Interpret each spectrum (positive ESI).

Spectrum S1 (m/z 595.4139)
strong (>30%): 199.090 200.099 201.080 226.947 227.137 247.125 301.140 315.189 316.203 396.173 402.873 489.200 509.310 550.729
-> Ion formula probably C32H60NaO8+. A better scan would help confirm this. It comes off at 6.8 min.

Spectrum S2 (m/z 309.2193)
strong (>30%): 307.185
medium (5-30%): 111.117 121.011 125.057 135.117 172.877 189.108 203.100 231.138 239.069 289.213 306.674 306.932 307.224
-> Ion formula probably C20H30NaO+. This ion alone may not settle the call. It comes off at 7.2 min.

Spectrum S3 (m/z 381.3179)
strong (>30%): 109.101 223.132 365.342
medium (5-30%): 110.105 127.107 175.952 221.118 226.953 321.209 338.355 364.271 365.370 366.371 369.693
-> Ion formula probably C27H41O+. A better scan would help confirm this. It comes off at 9.4 min.

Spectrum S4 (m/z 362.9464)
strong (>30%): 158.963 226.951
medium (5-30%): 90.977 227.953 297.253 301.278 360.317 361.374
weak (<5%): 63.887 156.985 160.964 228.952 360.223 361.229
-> Likely inorganic or metal-containing ion. Estimated probability 0.80. It comes off at 10.9 min.

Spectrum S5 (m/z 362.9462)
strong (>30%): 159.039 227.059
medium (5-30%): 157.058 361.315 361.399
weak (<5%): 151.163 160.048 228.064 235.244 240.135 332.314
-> Likely inorganic or metal-containing ion. A better scan would help confirm this. Estimated probability 0.66. It comes off at 11.5 min.

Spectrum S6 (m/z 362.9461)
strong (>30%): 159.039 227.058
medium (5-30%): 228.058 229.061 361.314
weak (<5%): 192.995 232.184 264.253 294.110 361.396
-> Likely inorganic or metal-containing ion. A better scan would help confirm this. Estimated probability 0.55. It comes off at 11.5 min.

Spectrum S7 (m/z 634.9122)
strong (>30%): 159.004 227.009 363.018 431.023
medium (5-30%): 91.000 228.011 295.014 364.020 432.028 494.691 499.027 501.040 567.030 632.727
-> Likely inorganic or metal-containing ion. A better scan would help confirm this. Estimated probability 0.74. It comes off at 12.1 min.

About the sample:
Species: Cyanobacteria
MS platform: maXis
Preparation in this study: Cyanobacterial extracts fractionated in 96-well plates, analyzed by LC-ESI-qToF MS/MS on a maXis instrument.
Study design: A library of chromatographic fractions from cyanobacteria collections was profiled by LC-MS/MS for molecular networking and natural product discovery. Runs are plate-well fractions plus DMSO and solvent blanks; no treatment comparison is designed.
Run details: method: LC-ESI-qToF MS/MS, maXis
Dataset: Cyanobacteria
